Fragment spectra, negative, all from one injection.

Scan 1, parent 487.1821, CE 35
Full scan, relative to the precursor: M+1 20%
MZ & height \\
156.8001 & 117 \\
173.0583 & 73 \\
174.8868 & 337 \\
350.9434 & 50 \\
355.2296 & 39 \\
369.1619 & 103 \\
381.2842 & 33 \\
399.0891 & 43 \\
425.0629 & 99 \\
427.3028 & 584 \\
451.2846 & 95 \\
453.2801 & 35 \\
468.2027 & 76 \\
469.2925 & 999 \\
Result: Tentative composition C22H31O12-. Some main peaks are unassigned, so the spectrum may be mixed. It comes off at 45.3 min.

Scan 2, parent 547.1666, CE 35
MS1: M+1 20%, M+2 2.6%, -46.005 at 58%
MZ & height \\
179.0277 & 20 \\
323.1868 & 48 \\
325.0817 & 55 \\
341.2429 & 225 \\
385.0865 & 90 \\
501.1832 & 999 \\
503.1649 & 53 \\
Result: Tentative composition C23H31O15-. This scan alone may not settle the call. Some main peaks are unassigned, so the spectrum may be mixed. It comes off at 45.4 min.

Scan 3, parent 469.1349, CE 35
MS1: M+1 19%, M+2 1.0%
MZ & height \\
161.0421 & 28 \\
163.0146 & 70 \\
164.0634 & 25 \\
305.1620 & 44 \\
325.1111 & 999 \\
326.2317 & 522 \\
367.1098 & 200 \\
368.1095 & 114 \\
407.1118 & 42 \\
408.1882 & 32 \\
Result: Composition C21H25O12-; not identified further. This scan alone may not settle the call. It comes off at 45.7 min.

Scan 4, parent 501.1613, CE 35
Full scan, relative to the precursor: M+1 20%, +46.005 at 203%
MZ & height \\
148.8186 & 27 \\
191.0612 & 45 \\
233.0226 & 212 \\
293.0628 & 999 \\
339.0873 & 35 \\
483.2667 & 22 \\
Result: Tentative composition C22H29O13-. Another ion of the same compound would help confirm this. Some main peaks are unassigned, so the spectrum may be mixed. It comes off at 45.4 min.

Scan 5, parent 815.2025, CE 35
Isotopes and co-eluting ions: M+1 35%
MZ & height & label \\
653.1353 & 999 & C28H29O18- \\
Result: Tentative composition C38H39O20-. It comes off at 45.5 min.

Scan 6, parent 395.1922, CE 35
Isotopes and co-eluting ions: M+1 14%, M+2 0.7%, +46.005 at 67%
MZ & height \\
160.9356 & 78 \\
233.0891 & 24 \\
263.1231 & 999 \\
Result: Tentative composition C17H31O10-. Another ion of the same compound would help confirm this. Some main peaks are unassigned, so the spectrum may be mixed. It comes off at 45.3 min.

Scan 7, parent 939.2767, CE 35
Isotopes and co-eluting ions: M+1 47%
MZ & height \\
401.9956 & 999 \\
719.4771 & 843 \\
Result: Tentative composition C42H51O24-. This scan alone may not settle the call. It comes off at 45.7 min.

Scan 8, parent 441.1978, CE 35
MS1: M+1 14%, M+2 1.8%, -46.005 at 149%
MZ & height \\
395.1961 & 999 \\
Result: Tentative composition C18H33O12-. This scan alone may not settle the call. It comes off at 45.4 min.

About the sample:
Listed for the study as a whole: Petroselinum crispum, blank sample
MS platform: LTQ-FT (Thermo Fisher Scientific)
Sample metadata: tissue: shoot; cultivar: Paramount; organism: Petroselinum crispum; treatment: greenhouse grown
Title: LC-MS analysis of parsley
